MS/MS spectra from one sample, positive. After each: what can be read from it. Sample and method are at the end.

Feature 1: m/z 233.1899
1) (95.0861,0.045) C7H11+
2) (107.0860,0.040) C8H11+
3) (109.0288,0.213)
4) (119.0857,0.041) C9H11+
5) (131.0858,0.042) C10H11+
6) (133.1012,0.047)
7) (137.0961,0.038) C9H13O+ (C7H12 lost)
8) (145.1010,0.056)
9) (159.1167,0.060)
10) (173.0962,0.042)
11) (173.1327,0.078) C13H17+ (C3H8O lost)
12) (177.0912,0.038)
13) (187.1476,0.039) C14H19+ (C2H6O lost)
14) (233.1899,1.000) C16H25O+ precursor
Call: The ion is C16H25O+. Estimated probability 0.91. RT 627 s.

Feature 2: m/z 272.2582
1) (81.0704,0.228) C6H9+
2) (85.0290,0.173) C4H5O2+
3) (95.0859,0.372) C7H11+
4) (109.0650,0.325) C7H9O+
5) (133.1011,0.715)
6) (134.1049,0.588)
7) (151.0757,0.248)
8) (216.1105,0.195)
9) (226.1660,0.245)
10) (240.2322,0.327) C15H30NO+ (CH4O lost)
11) (254.1629,0.185)
12) (254.2484,0.239) C16H32NO+ (H2O lost)
13) (255.2322,1.000) C16H31O2+ (NH3 lost)
14) (272.2592,0.922) C16H34NO2+ precursor
Call: [M+H]+ of C16H33NO2; a weak lead is Myristoyl Ethanolamide, CCCCCCCCCCCCCC(=O)NCCO or something close to it. Estimated probability 0.70. RT 628 s.

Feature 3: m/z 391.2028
1) (81.0704,0.029)
2) (95.0498,0.034)
3) (95.0859,0.036)
4) (105.0703,0.026)
5) (107.0859,0.034)
6) (109.1016,0.040) C8H13+
7) (119.0857,0.030)
8) (121.1014,0.031)
9) (133.1014,0.036)
10) (147.0806,0.034)
11) (149.0234,0.363)
12) (251.0467,1.000) C12H12O4P+
13) (321.1250,0.316) C17H22O4P+ (C5H10 lost)
14) (391.1996,0.128) C22H32O4P+ precursor
Call: Likely formula C22H31O4P ([M+H]+, ion C22H32O4P+). Likely class: Organic phosphoric acids and derivatives. Estimated probability 0.96. RT 630 s.
Ranked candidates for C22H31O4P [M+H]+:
- bis[4-(2-methylbutan-2-yl)phenyl] hydrogen phosphate, CCC(C)(C)c1ccc(OP(=O)(O)Oc2ccc(C(C)(C)CC)cc2)cc1 0.11
- other 0.89

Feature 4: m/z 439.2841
1) (79.0549,0.473) C6H7+
2) (81.0705,0.376) C6H9+
3) (93.0704,0.380) C7H9+
4) (95.0497,0.367) C6H7O+
5) (95.0860,0.830) C7H11+
6) (105.0703,0.397) C8H9+
7) (107.0859,0.452) C8H11+
8) (109.0652,0.390) C7H9O+
9) (109.1016,0.837) C8H13+
10) (123.0807,0.462) C8H11O+
11) (131.0857,0.396) C10H11+
12) (149.0963,0.401) C10H13O+
13) (151.0755,0.756) C9H11O2+
14) (169.0862,1.000) C9H13O3+
Call: Tentative composition C28H39O4+. Estimated probability 0.82. RT 631 s.

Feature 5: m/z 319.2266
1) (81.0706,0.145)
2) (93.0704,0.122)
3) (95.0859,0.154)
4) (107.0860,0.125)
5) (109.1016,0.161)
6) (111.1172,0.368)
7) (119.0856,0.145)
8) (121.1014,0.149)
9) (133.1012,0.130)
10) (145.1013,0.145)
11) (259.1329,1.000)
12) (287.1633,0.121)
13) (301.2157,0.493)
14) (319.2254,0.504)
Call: Precursor loses H2O to 301.2157. Low-mass fragments fit 119.0856 C9H11+, 111.1172 C8H15+, 109.1016 C8H13+, 107.0860 C8H11+, 95.0859 C7H11+, 93.0704 C7H9+. No confident formula. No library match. RT 631 s.

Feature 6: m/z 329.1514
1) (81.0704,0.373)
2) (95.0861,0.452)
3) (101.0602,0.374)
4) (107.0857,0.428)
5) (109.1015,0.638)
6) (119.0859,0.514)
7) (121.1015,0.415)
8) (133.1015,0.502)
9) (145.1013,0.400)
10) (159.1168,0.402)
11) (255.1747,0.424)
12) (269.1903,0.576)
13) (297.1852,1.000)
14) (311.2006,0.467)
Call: Low-mass fragments fit 119.0859 C9H11+, 109.1015 C8H13+, 107.0857 C8H11+, 101.0602 C5H9O2+, 95.0861 C7H11+, 81.0704 C6H9+. No confident formula. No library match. RT 632 s.

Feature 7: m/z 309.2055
1) (81.0705,0.665) C6H9+
2) (93.0705,0.587) C7H9+
3) (95.0862,0.688) C7H11+
4) (107.0859,0.586) C8H11+
5) (109.1015,0.702) C8H13+
6) (115.0389,0.489) C5H7O3+
7) (119.0856,0.671) C9H11+
8) (121.1015,0.587)
9) (133.1013,0.830)
10) (137.0598,0.657) C8H9O2+
11) (161.0961,1.000)
12) (171.1171,0.655)
13) (221.1156,0.526)
14) (273.1847,0.605) C18H25O2+ (2 H2O lost)
Call: Tentative composition C18H29O4+. Estimated probability 0.57. RT 635 s.
Ranked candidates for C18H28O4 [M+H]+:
- CC1(CCC(=O)O)C(=O)CCC2C1CCC1(C)C(O)CCC21 0.18
- other 0.82

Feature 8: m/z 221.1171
1) (83.0861,0.080) C6H11+
2) (109.1018,0.061) C8H13+
3) (119.0858,0.061) C9H11+
4) (125.0963,1.000) C8H13O+ (C5H4O2 lost)
5) (133.1015,0.095)
6) (137.0598,0.100) C8H9O2+ (C5H8O lost)
7) (139.1117,0.060) C9H15O+ (C4H2O2 lost)
8) (147.1168,0.068) C11H15+ (C2H2O3 lost)
9) (161.0961,0.582)
10) (165.0546,0.426) C9H9O3+ (C4H8 lost)
11) (175.1119,0.161) C12H15O+ (CH2O2 lost)
12) (179.1067,0.338) C11H15O2+ (C2H2O lost)
13) (203.1069,0.111) C13H15O2+ (H2O lost)
14) (221.1169,0.397) C13H17O3+ precursor
Call: The ion is C13H17O3+. A better scan would help confirm this. Estimated probability 0.98. RT 636 s.

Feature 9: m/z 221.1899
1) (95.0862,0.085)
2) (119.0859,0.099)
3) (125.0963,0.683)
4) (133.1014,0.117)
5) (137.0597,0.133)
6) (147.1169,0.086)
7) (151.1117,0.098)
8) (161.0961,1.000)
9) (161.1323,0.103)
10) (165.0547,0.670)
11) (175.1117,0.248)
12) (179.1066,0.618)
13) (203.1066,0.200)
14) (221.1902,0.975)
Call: Likely formula C15H24O ([M+H]+, ion C15H25O+). Some main peaks are unassigned, so the spectrum may be mixed. RT 637 s.

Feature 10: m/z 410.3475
1) (81.0704,0.186) C6H9+
2) (83.0861,0.153) C6H11+
3) (85.1018,0.251) C6H13+
4) (89.0603,1.000)
5) (95.0860,0.275) C7H11+
6) (105.0702,0.207) C8H9+
7) (107.0858,0.183) C8H11+
8) (109.1017,0.162) C8H13+
9) (119.0857,0.166) C9H11+
10) (121.1015,0.175)
11) (133.0862,0.575)
12) (133.1015,0.155)
13) (239.1490,0.310) C10H23O6+
14) (393.3210,0.279) C21H45O6+ (NH3 lost)
Call: Tentative composition C21H48NO6+. Estimated probability 0.57. RT 639 s.
Ranked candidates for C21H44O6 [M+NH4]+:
- 2-[2-[2-[2-(2-undecoxyethoxy)ethoxy]ethoxy]ethoxy]ethanol, CCCCCCCCCCCOCCOCCOCCOCCOCCO 0.15
- other 0.85

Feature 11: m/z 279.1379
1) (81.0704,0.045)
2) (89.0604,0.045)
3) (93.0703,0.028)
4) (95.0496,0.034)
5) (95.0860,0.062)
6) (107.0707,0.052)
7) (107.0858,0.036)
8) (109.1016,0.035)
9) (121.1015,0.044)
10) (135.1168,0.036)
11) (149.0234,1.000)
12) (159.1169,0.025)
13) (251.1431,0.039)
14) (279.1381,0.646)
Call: Tentative composition C19H19O2+. A better scan would help confirm this. Some main peaks are unassigned, so the spectrum may be mixed. RT 640 s.

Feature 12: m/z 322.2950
1) (83.0861,0.025)
2) (85.1018,0.177) C6H13+
3) (89.0603,1.000)
4) (95.0860,0.032)
5) (97.1015,0.025)
6) (107.0706,0.061) C4H11O3+
7) (107.0859,0.022)
8) (133.0861,0.303)
9) (151.0966,0.750) C6H15O4+
10) (299.0625,0.021)
11) (305.2697,0.172) C17H37O4+ (NH3 lost)
Call: [M+NH4]+ of C17H36O4; a weak lead is 2-[2-(2-undecoxyethoxy)ethoxy]ethanol, CCCCCCCCCCCOCCOCCOCCO or something close to it. Likely class: Organooxygen compounds. Estimated probability 0.69. RT 640 s.
Ranked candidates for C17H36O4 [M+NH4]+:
- 2-[2-(2-undecoxyethoxy)ethoxy]ethanol, CCCCCCCCCCCOCCOCCOCCO 0.69
- 2-[2-[2-(9-methyldecoxy)ethoxy]ethoxy]ethanol, CC(C)CCCCCCCCOCCOCCOCCO 0.07
- other 0.24

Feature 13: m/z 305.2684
1) (81.0705,0.245) C6H9+
2) (85.1018,0.204) C6H13+
3) (89.0603,1.000)
4) (93.0705,0.203) C7H9+
5) (95.0859,0.257) C7H11+
6) (107.0860,0.214) C8H11+
7) (109.1015,0.240) C8H13+
8) (121.1014,0.355)
9) (123.1171,0.200) C9H15+
10) (133.1012,0.269)
11) (151.0967,0.377) C6H15O4+
12) (159.1168,0.202)
13) (269.1905,0.233)
14) (273.1845,0.214)
Call: [M+H]+ of C17H36O4; a weak lead is 2-[2-(2-undecoxyethoxy)ethoxy]ethanol, CCCCCCCCCCCOCCOCCOCCO or something close to it. Likely class: Organooxygen compounds. Estimated probability 0.55. RT 640 s.
Ranked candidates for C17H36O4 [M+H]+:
- 2-[2-(2-undecoxyethoxy)ethoxy]ethanol, CCCCCCCCCCCOCCOCCOCCO 0.55
- other 0.45

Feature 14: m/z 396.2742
1) (81.0706,0.113) C6H9+
2) (93.0705,0.169) C7H9+
3) (95.0860,0.112) C7H11+
4) (105.0702,0.100) C8H9+
5) (107.0860,0.135) C8H11+
6) (109.1018,0.229) C8H13+
7) (119.0858,0.142) C9H11+
8) (121.1014,0.130)
9) (133.1016,0.158)
10) (159.1175,0.093)
11) (171.1169,0.097) C13H15+
12) (207.1017,0.227) C12H15O3+
13) (249.1121,1.000)
14) (267.1228,0.399) C14H19O5+
Call: Likely formula C22H34O5 ([M+NH4]+, ion C22H38NO5+). Estimated probability 0.89. RT 642 s.

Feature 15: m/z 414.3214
1) (85.1018,0.196) C6H13+
2) (89.0603,0.513)
3) (93.0704,0.165) C7H9+
4) (95.0862,0.102) C7H11+
5) (99.0446,0.138) C5H7O2+
6) (107.0860,0.074) C8H11+
7) (109.1017,0.101) C8H13+
8) (121.0651,0.851) C8H9O+
9) (133.0861,0.298)
10) (147.0804,0.081) C10H11O+
11) (165.0911,0.509) C10H13O2+
12) (209.1169,0.134) C12H17O3+
13) (271.1540,1.000) C14H23O5+
14) (397.2943,0.084)
Call: Likely formula C23H40O5 ([M+NH4]+, ion C23H44NO5+). Estimated probability 0.97. RT 643 s.
Ranked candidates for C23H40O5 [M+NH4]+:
- CCCCCCC(C)(C)c1ccc(OCCOCCOCCOCCO)cc1 0.30
- other 0.70

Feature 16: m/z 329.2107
1) (95.0860,0.084) C7H11+
2) (107.0860,0.079) C8H11+
3) (129.0184,0.536)
4) (133.1012,0.091)
5) (139.0027,0.182)
6) (157.0133,0.148)
7) (187.1118,1.000) C13H15O+
8) (199.1122,0.098) C14H15O+
9) (213.1274,0.114) C15H17O+
10) (227.1435,0.115) C16H19O+
11) (269.1905,0.178) C19H25O+ (C2H4O2 lost)
12) (273.1483,0.135) C17H21O3+ (C4H8 lost)
13) (297.1840,0.108)
14) (329.2113,0.567) C21H29O3+ precursor
Call: [M+H]+ of C21H28O3; a weak lead is methyl 7-oxodehydroabietate, COC(=O)C1(C)CCCC2(C)c3ccc(C(C)C)cc3C(=O)CC12 or something close to it. Estimated probability 0.50. RT 645 s.
Ranked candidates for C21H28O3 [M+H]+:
- methyl 7-oxodehydroabietate, COC(=O)C1(C)CCCC2(C)c3ccc(C(C)C)cc3C(=O)CC12 0.27
- other 0.73

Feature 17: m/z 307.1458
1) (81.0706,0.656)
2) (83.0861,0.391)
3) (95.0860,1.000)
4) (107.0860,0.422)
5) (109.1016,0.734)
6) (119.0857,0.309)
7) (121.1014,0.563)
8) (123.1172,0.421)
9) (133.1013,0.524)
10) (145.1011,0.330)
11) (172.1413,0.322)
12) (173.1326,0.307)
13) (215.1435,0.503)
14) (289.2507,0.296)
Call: Low-mass fragments fit 173.1326 C13H17+, 123.1172 C9H15+, 119.0857 C9H11+, 109.1016 C8H13+, 107.0860 C8H11+, 95.0860 C7H11+, 83.0861 C6H11+. No confident formula. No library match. RT 649 s.

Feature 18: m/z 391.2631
1) (81.0704,0.152) C6H9+
2) (95.0860,0.175) C7H11+
3) (107.0862,0.144) C8H11+
4) (109.1016,0.296) C8H13+
5) (119.0861,0.135) C9H11+
6) (121.1016,0.137)
7) (133.1013,0.138)
8) (149.0235,1.000)
9) (173.0965,0.129)
10) (199.1119,0.237) C14H15O+
11) (237.1277,0.179) C17H17O+
12) (263.1429,0.142) C19H19O+
13) (373.2522,0.132)
14) (391.2657,0.841) C27H35O2+ precursor
Call: Tentative composition C27H35O2+. Estimated probability 0.79. RT 649 s.

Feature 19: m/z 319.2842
1) (81.0705,0.269) C6H9+
2) (85.1017,0.390) C6H13+
3) (89.0603,1.000)
4) (93.0705,0.227) C7H9+
5) (95.0862,0.413) C7H11+
6) (107.0860,0.298) C8H11+
7) (109.1017,0.346) C8H13+
8) (121.1012,0.230)
9) (133.1014,0.258)
10) (151.0966,0.389) C6H15O4+
11) (157.1011,0.250)
12) (283.2057,0.275)
13) (287.1995,0.259)
14) (301.2162,0.398)
Call: Tentative composition C18H39O4+. Estimated probability 0.54. RT 650 s.

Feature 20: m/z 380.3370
1) (85.1018,0.137) C6H13+
2) (89.0603,0.925)
3) (107.0707,0.084) C4H11O3+
4) (133.0861,0.530)
5) (151.0966,0.101) C6H15O4+
6) (177.1123,0.092)
7) (195.1228,1.000) C8H19O5+
8) (363.3109,0.096) C20H43O5+ (NH3 lost)
Call: [M+NH4]+ of C20H42O5; a weak lead is 3,6,9,12-Tetraoxatetracosan-1-ol, CCCCCCCCCCCCOCCOCCOCCOCCO or something close to it. Likely class: Organooxygen compounds. Estimated probability 0.69. RT 651 s.
Ranked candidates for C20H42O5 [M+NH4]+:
- 3,6,9,12-Tetraoxatetracosan-1-ol, CCCCCCCCCCCCOCCOCCOCCOCCO 0.69
- 2-[2-[2-(2-dodecan-2-yloxyethoxy)ethoxy]ethoxy]ethanol, CCCCCCCCCCC(C)OCCOCCOCCOCCO 0.09
- 2-[2-[2-(2-dodecan-3-yloxyethoxy)ethoxy]ethoxy]ethanol, CCCCCCCCCC(CC)OCCOCCOCCOCCO 0.06
- other 0.16

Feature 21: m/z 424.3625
1) (85.1018,0.172) C6H13+
2) (89.0602,1.000)
3) (97.1016,0.036)
4) (107.0707,0.021)
5) (111.1172,0.022)
6) (117.0912,0.021)
7) (133.0860,0.511)
8) (151.0965,0.038)
9) (177.1122,0.090)
10) (195.1227,0.026)
11) (239.1488,0.174) C10H23O6+
12) (257.2474,0.047)
13) (407.3366,0.207) C22H47O6+ (NH3 lost)
Call: [M+NH4]+ of C22H46O6; probably Laureth-5, CCCCCCCCCCCCOCCOCCOCCOCCOCCO or a near isomer. Likely class: Organooxygen compounds. Estimated probability 0.82. RT 652 s.
Ranked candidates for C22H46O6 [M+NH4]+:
- Laureth-5, CCCCCCCCCCCCOCCOCCOCCOCCOCCO 0.82
- other 0.18

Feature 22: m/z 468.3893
1) (85.1018,0.159) C6H13+
2) (87.0446,0.024)
3) (89.0603,1.000)
4) (97.1017,0.037)
5) (111.1172,0.025)
6) (117.0912,0.034)
7) (133.0860,0.500)
8) (177.1122,0.122)
9) (195.1226,0.022)
10) (257.2476,0.057) C16H33O2+
11) (283.1751,0.108) C12H27O7+
12) (301.2733,0.022)
13) (451.3629,0.139) C24H51O7+ (NH3 lost)
Call: Likely formula C24H50O7 ([M+NH4]+, ion C24H54NO7+). Likely class: Organooxygen compounds. Estimated probability 0.82. RT 652 s.
Ranked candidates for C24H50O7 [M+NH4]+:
- Hexaethylene glycol monododecyl ether, CCCCCCCCCCCCOCCOCCOCCOCCOCCOCCO 0.38
- CCCCCCCCCCC(C)OCCOCCOCCOCCOCCOCCO (in silico) 0.05
- other 0.57

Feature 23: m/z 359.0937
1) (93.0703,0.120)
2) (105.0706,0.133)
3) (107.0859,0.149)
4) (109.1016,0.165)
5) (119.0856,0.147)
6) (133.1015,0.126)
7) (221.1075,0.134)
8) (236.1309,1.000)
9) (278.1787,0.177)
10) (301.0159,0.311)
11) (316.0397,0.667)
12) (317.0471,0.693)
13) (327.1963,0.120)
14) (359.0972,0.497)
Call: Precursor loses C3H6 to 317.0471. Low-mass fragments fit 119.0856 C9H11+, 109.1016 C8H13+, 107.0859 C8H11+, 93.0703 C7H9+. No confident formula. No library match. RT 652 s.

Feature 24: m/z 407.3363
1) (81.0705,0.187) C6H9+
2) (85.1019,0.160) C6H13+
3) (89.0602,1.000)
4) (91.0546,0.193) C7H7+
5) (95.0495,0.131) C6H7O+
6) (95.0860,0.183) C7H11+
7) (107.0859,0.159) C8H11+
8) (109.1015,0.271) C8H13+
9) (119.0858,0.137) C9H11+
10) (133.0862,0.425)
11) (133.1014,0.181)
12) (157.1013,0.133)
13) (167.0853,0.143)
14) (239.1472,0.136)
Call: [M+H]+ of C22H46O6; a weak lead is Laureth-5, CCCCCCCCCCCCOCCOCCOCCOCCOCCO or something close to it. Estimated probability 0.68. RT 654 s.
Ranked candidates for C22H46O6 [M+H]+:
- Laureth-5, CCCCCCCCCCCCOCCOCCOCCOCCOCCO 0.18
- other 0.82

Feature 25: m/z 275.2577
1) (85.1018,0.292) C6H13+
2) (89.0603,1.000)
3) (95.0861,0.057) C7H11+
4) (107.0706,0.637) C4H11O3+
5) (109.1014,0.033)
6) (119.0858,0.034)
7) (133.1018,0.032)
8) (145.1016,0.044)
9) (165.0704,0.071)
10) (179.0852,0.079)
11) (193.1014,0.032)
12) (194.1086,0.096)
13) (257.1537,0.033)
14) (257.1899,0.046)
Call: [M+H]+ of C16H34O3; a weak lead is 2-(2-dodecoxyethoxy)ethanol, CCCCCCCCCCCCOCCOCCO or something close to it. Estimated probability 0.57. RT 655 s.
Ranked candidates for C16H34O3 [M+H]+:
- 2-(2-dodecoxyethoxy)ethanol, CCCCCCCCCCCCOCCOCCO 0.57
- other 0.43

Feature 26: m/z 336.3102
1) (81.0705,0.095) C6H9+
2) (83.0861,0.052) C6H11+
3) (85.1018,0.166) C6H13+
4) (89.0603,1.000)
5) (95.0860,0.085) C7H11+
6) (97.1017,0.059) C7H13+
7) (107.0707,0.046) C4H11O3+
8) (109.1015,0.071) C8H13+
9) (111.1174,0.028)
10) (123.1171,0.037)
11) (133.0861,0.300)
12) (151.0965,0.719) C6H15O4+
13) (301.2880,0.043)
14) (319.2827,0.184)
Call: [M+NH4]+ of C18H38O4; probably Triethylene Glycol Monododecyl Ether, CCCCCCCCCCCCOCCOCCOCCO or a near isomer. Likely class: Organooxygen compounds. Estimated probability 0.71. RT 655 s.
Ranked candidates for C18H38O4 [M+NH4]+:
- Triethylene Glycol Monododecyl Ether, CCCCCCCCCCCCOCCOCCOCCO 0.71
- 2-[2-[2-(10-methylundecoxy)ethoxy]ethoxy]ethanol, CC(C)CCCCCCCCCOCCOCCOCCO 0.06
- 2-[2-[2-(3-methylundecoxy)ethoxy]ethoxy]ethanol, CCCCCCCCC(C)CCOCCOCCOCCO 0.05
- 2-[2-[2-(9-methylundecoxy)ethoxy]ethoxy]ethanol, CCC(C)CCCCCCCCOCCOCCOCCO 0.04
- 2-[2-[2-(5-methylundecoxy)ethoxy]ethoxy]ethanol, CCCCCCC(C)CCCCOCCOCCOCCO 0.03
- other 0.11

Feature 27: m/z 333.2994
1) (81.0706,0.228) C6H9+
2) (85.1018,0.335) C6H13+
3) (89.0603,1.000)
4) (93.0705,0.208) C7H9+
5) (95.0860,0.176) C7H11+
6) (107.0861,0.219) C8H11+
7) (109.1017,0.218) C8H13+
8) (119.0861,0.209) C9H11+
9) (133.1014,0.255)
10) (137.0959,0.263) C9H13O+
11) (145.1016,0.182)
12) (151.0966,0.629) C6H15O4+
13) (159.1171,0.227)
14) (301.2168,0.536)
Call: [M+H]+ of C19H40O4; a weak lead is 2-[2-(2-tridecoxyethoxy)ethoxy]ethanol, CCCCCCCCCCCCCOCCOCCOCCO or something close to it. Likely class: Organooxygen compounds. Estimated probability 0.51. RT 656 s.
Ranked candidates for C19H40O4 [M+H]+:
- 2-[2-(2-tridecoxyethoxy)ethoxy]ethanol, CCCCCCCCCCCCCOCCOCCOCCO 0.27
- other 0.73

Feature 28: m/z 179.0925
1) (81.0454,0.058) C4H5N2+ (C4H6N2O lost)
2) (95.0608,0.295) C5H7N2+ (C3H4N2O lost)
3) (96.0560,0.061) C4H6N3+ (C4H5NO lost)
4) (97.0765,0.109) C5H9N2+ (C3H2N2O lost)
5) (110.0717,0.078) C5H8N3+ (C3H3NO lost)
6) (111.0917,0.058) C6H11N2+ (C2N2O lost)
7) (120.0557,0.062) C6H6N3+ (C2H5NO lost)
8) (121.0761,0.060) C7H9N2+ (CH2N2O lost)
9) (124.0872,0.060) C6H10N3+ (C2HNO lost)
10) (136.0871,0.148) C7H10N3+ (HNCO lost)
11) (137.0822,1.000) C6H9N4+ (C2H2O lost)
12) (138.1025,0.187)
13) (162.1024,0.122)
14) (179.0934,0.200) C8H11N4O+ precursor
Call: Likely formula C8H10N4O ([M+H]+, ion C8H11N4O+). Estimated probability 0.81. RT 661 s.

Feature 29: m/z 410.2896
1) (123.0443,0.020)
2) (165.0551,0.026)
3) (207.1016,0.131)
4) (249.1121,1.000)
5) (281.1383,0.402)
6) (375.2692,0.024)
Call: Tentative composition C23H40NO5+. A better scan would help confirm this. Some main peaks are unassigned, so the spectrum may be mixed. RT 661 s.

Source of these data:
Source given for the study: environmental samples
MS platform: Q Exactive
Preparation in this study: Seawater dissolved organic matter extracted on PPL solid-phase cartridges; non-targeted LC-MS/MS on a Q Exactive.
Extract: PPL solid-phase extraction
Setting: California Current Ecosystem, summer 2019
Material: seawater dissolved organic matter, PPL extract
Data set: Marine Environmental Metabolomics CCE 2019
